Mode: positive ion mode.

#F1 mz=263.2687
104.9920; 4
132.1381; 100 <C7H18NO+>
146.1539; 2
ID: Tentative composition C14H35N2O2+. RT = 22.1 min

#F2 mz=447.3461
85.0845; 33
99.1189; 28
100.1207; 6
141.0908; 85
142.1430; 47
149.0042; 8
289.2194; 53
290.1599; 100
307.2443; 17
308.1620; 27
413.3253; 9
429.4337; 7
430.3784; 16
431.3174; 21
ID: Tentative composition C28H47O4+. Some main peaks are unassigned, so the spectrum may be mixed. RT = 22.1 min

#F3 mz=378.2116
95.0851; 30 <C7H11+>
97.0644; 67 <C6H9O+>
99.0436; 100 <C5H7O2+>
101.0593; 30 <C5H9O2+>
109.0650; 27 <C7H9O+>
113.0595; 34 <C6H9O2+>
115.0751; 46 <C6H11O2+>
123.0797; 58 <C8H11O+>
131.0713; 26
141.0904; 24 <C8H13O2+>
142.0983; 29
333.6738; 19
348.8504; 17
360.2690; 29
ID: Tentative composition C17H32NO8+. A better scan would help confirm this. RT = 22.1 min

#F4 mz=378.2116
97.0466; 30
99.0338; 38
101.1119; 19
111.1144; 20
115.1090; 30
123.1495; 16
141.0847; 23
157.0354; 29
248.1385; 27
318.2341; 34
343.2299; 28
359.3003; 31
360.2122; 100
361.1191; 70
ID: Tentative composition C17H32NO8+. A better scan would help confirm this. Some main peaks are unassigned, so the spectrum may be mixed. RT = 22.1 min

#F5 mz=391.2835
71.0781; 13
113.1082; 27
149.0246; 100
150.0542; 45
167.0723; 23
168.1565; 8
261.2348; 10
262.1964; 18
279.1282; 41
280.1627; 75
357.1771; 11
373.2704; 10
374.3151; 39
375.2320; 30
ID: Tentative composition C24H39O4+. Some main peaks are unassigned, so the spectrum may be mixed. RT = 22.1 min

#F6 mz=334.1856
95.0849; 18 <C7H11+>
97.0642; 43 <C6H9O+>
99.0435; 38 <C5H7O2+>
101.0591; 18 <C5H9O2+>
113.0591; 22 <C6H9O2+>
115.0751; 26 <C6H11O2+>
131.0699; 25 <C6H11O3+>
157.0854; 18 <C8H13O3+>
169.0860; 17 <C9H13O3+>
193.0132; 24
215.1276; 61 <C11H19O4+>
241.2723; 19
316.1877; 20
334.1830; 100 <precursor>
ID: Tentative composition C15H28NO7+. The call may need more than this one scan. RT = 22.1 min

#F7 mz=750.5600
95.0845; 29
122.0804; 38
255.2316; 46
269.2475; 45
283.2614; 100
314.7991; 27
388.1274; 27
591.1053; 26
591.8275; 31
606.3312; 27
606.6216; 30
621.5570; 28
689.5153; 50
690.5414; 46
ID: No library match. Tentative formulas, best first: C40H81NO9P+ (score 0.19, explains 62%). Losses from the precursor: C2H4O2 to 690.5414. Low-mass fragments fit 122.0804 C4H12NO3+. RT = 22.2 min

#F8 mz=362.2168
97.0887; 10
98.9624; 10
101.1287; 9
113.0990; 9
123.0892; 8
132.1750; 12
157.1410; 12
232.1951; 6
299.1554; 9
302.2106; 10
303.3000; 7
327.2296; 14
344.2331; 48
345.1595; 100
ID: Composition C17H32NO7+; not identified further. A better scan would help confirm this. Some main peaks are unassigned, so the spectrum may be mixed. RT = 22.3 min

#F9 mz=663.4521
439.2023; 9 <C26H32O4P+>
440.2060; 14
495.2656; 40 <C30H40O4P+>
496.2689; 100
551.3282; 17 <C34H48O4P+>
552.3313; 71 <C34H49O4P+•>
608.3940; 20 <C38H57O4P+•>
ID: [M+H]+ of C42H63O4P, probably Tris(2,4-di-tert-butylphenyl)phosphate, CC(C)(C)c1ccc(OP(=O)(Oc2ccc(C(C)(C)C)cc2C(C)(C)C)Oc2ccc(C(C)(C)C)cc2C(C)(C)C)c(C(C)(C)C)c1. RT = 22.3 min.
Structure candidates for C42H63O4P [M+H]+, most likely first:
  Tris(2,4-di-tert-butylphenyl)phosphate, CC(C)(C)c1ccc(OP(=O)(Oc2ccc(C(C)(C)C)cc2C(C)(C)C)Oc2ccc(C(C)(C)C)cc2C(C)(C)C)c(C(C)(C)C)c1 82%
  not listed 18%

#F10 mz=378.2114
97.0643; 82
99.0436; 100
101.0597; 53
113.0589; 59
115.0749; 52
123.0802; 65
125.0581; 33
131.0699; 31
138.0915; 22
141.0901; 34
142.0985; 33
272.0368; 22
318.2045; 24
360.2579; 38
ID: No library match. Tentative formulas, best first: C17H32NO8+ (score 0.54, explains 79%). If C17H32NO8+: main product ions: 141.0901 C8H13O2+, 131.0699 C6H11O3+, 123.0802 C8H11O+, 115.0749 C6H11O2+, 113.0589 C6H9O2+, 101.0597 C5H9O2+, 99.0436 C5H7O2+, 97.0643 C6H9O+. RT = 22.3 min

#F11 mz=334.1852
95.0847; 19 <C7H11+>
97.0644; 37 <C6H9O+>
99.0437; 62 <C5H7O2+>
101.0593; 22 <C5H9O2+>
111.0798; 16 <C7H11O+>
113.0596; 47 <C6H9O2+>
115.0754; 30 <C6H11O2+>
127.0748; 15 <C7H11O2+>
131.0702; 29 <C6H11O3+>
169.0861; 24 <C9H13O3+>
203.2190; 17
215.1275; 100 <C11H19O4+>
241.2721; 27
316.1882; 28
ID: Tentative composition C15H28NO7+. The call may need more than this one scan. RT = 22.4 min

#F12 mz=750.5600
109.1015; 20 <C8H13+>
122.0807; 22
131.0689; 23 <C6H11O3+>
154.1219; 21 <C9H16NO+>
269.2486; 51 <C17H33O2+>
283.2622; 100 <C18H35O2+>
551.3141; 23
552.4861; 20
607.3802; 20
655.9548; 21
669.4775; 23
689.5273; 46
690.5443; 40 <C38H77NO7P+>
723.6318; 38
ID: Tentative composition C40H81NO9P+. RT = 22.4 min

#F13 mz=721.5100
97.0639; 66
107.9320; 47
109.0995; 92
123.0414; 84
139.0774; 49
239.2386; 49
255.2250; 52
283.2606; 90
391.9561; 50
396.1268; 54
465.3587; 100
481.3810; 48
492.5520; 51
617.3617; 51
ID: A weak lead: PS O-31:2, C37H70NO9P, [M+NH4]+. RT = 22.5 min

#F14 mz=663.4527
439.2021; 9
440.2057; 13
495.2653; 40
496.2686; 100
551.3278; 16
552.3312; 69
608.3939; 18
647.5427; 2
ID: [M+H]+ of C42H63O4P, probably Tris(2,4-di-tert-butylphenyl)phosphate, CC(C)(C)c1ccc(OP(=O)(Oc2ccc(C(C)(C)C)cc2C(C)(C)C)Oc2ccc(C(C)(C)C)cc2C(C)(C)C)c(C(C)(C)C)c1. RT = 22.5 min

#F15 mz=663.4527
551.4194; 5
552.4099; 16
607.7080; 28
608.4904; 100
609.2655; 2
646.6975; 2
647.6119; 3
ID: Composition C42H64O4P+; not identified further. A better scan would help confirm this. Some main peaks are unassigned, so the spectrum may be mixed. RT = 22.5 min

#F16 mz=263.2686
104.9921; 5
132.1381; 100 <C7H18NO+>
146.1538; 2
245.1533; 2
ID: Tentative composition C14H35N2O2+. RT = 22.5 min

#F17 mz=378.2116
95.0851; 41 <C7H11+>
97.0644; 89 <C6H9O+>
99.0436; 100 <C5H7O2+>
101.0586; 42 <C5H9O2+>
109.0656; 39 <C7H9O+>
113.0597; 54 <C6H9O2+>
115.0746; 59 <C6H11O2+>
123.0806; 41 <C8H11O+>
131.0702; 48 <C6H11O3+>
141.0912; 56 <C8H13O2+>
161.8801; 30
276.0075; 42
359.2571; 28
376.3820; 28
ID: Tentative composition C17H32NO8+. A better scan would help confirm this. RT = 22.6 min

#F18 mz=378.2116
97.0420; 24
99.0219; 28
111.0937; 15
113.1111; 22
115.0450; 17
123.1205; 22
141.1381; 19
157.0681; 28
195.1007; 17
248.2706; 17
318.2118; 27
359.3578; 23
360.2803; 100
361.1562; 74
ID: Tentative composition C17H32NO8+. A better scan would help confirm this. Some main peaks are unassigned, so the spectrum may be mixed. RT = 22.6 min

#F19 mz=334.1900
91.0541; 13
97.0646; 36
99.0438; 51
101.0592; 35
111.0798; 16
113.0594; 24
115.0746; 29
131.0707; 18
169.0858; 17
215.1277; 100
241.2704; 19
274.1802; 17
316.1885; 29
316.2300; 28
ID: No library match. No confident formula. Low-mass fragments fit 131.0707 C6H11O3+, 91.0541 C7H7+. RT = 22.7 min

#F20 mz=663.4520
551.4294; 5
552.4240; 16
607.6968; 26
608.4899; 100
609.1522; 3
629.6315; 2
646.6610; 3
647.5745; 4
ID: Composition C42H64O4P+; not identified further. A better scan would help confirm this. Some main peaks are unassigned, so the spectrum may be mixed. RT = 22.8 min

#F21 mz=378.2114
95.0850; 27 <C7H11+>
97.0645; 58 <C6H9O+>
99.0438; 100 <C5H7O2+>
101.0592; 39 <C5H9O2+>
109.1012; 26 <C8H13+>
111.0793; 35 <C7H11O+>
113.0592; 43 <C6H9O2+>
115.0749; 45 <C6H11O2+>
123.0805; 41 <C8H11O+>
131.0701; 25 <C6H11O3+>
137.0961; 23 <C9H13O+>
139.0749; 28 <C8H11O2+>
141.0908; 42 <C8H13O2+>
155.1047; 24
ID: Tentative composition C17H32NO8+. A better scan would help confirm this. RT = 22.8 min

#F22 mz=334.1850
97.0644; 39 <C6H9O+>
99.0441; 36 <C5H7O2+>
101.0596; 21 <C5H9O2+>
109.0643; 16 <C7H9O+>
111.0808; 12 <C7H11O+>
113.0594; 21 <C6H9O2+>
115.0746; 19 <C6H11O2+>
123.0798; 24 <C8H11O+>
131.0703; 21 <C6H11O3+>
169.0866; 19 <C9H13O3+>
215.1277; 100 <C11H19O4+>
241.2717; 21
316.1869; 24
316.2250; 16
ID: Tentative composition C15H28NO7+. The call may need more than this one scan. RT = 22.8 min

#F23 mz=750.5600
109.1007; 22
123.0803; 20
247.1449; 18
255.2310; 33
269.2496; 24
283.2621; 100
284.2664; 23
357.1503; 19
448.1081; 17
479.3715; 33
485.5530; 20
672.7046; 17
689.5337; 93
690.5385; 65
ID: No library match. No confident formula. Losses from the precursor: C2H4O2 to 690.5385. Low-mass fragments fit 109.1007 C8H13+. RT = 22.9 min

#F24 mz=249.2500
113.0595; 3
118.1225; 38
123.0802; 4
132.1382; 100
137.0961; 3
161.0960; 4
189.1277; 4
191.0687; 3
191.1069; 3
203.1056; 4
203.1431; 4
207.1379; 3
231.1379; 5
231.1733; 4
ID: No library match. No confident formula. RT = 22.9 min

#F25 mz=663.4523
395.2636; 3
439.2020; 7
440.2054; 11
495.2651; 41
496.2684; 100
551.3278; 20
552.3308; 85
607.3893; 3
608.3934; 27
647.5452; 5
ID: [M+H]+ of C42H63O4P, probably Tris(2,4-di-tert-butylphenyl)phosphate, CC(C)(C)c1ccc(OP(=O)(Oc2ccc(C(C)(C)C)cc2C(C)(C)C)Oc2ccc(C(C)(C)C)cc2C(C)(C)C)c(C(C)(C)C)c1. RT = 23.0 min

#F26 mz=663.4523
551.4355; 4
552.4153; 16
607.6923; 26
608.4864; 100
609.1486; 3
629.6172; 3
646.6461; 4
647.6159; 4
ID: Composition C42H64O4P+; not identified further. A better scan would help confirm this. Some main peaks are unassigned, so the spectrum may be mixed. RT = 23.0 min

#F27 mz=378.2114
95.0852; 24 <C7H11+>
97.0642; 71 <C6H9O+>
99.0437; 100 <C5H7O2+>
101.0595; 38 <C5H9O2+>
111.0791; 28 <C7H11O+>
113.0595; 38 <C6H9O2+>
115.0748; 30 <C6H11O2+>
123.0799; 44 <C8H11O+>
141.0916; 29 <C8H13O2+>
142.0991; 32
155.9293; 24
272.3068; 23
308.9913; 22
360.2734; 48
ID: Tentative composition C17H32NO8+. The call may need more than this one scan. RT = 23.0 min

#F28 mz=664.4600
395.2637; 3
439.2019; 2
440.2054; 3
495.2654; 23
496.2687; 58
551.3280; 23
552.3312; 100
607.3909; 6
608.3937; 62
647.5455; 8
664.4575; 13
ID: Tentative composition C42H64O4P+. The selected precursor is its M+1 isotope peak. RT = 23.1 min

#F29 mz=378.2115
97.0644; 64 <C6H9O+>
99.0434; 100 <C5H7O2+>
101.0593; 53 <C5H9O2+>
109.0645; 33 <C7H9O+>
111.0806; 44 <C7H11O+>
115.0754; 52 <C6H11O2+>
123.0798; 78 <C8H11O+>
135.1162; 36 <C10H15+>
141.0915; 58 <C8H13O2+>
157.0869; 31 <C8H13O3+>
167.0992; 32
318.2073; 39
342.0673; 33
360.2937; 51
ID: Tentative composition C17H32NO8+. The call may need more than this one scan. RT = 23.2 min.
Structure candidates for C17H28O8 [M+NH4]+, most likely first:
  C(OCC(COCC1CO1)(COCC1CO1)COCC1CO1)C1CO1 13%
  not listed 87%

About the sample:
MS platform: LTQ Velos ETD
Sample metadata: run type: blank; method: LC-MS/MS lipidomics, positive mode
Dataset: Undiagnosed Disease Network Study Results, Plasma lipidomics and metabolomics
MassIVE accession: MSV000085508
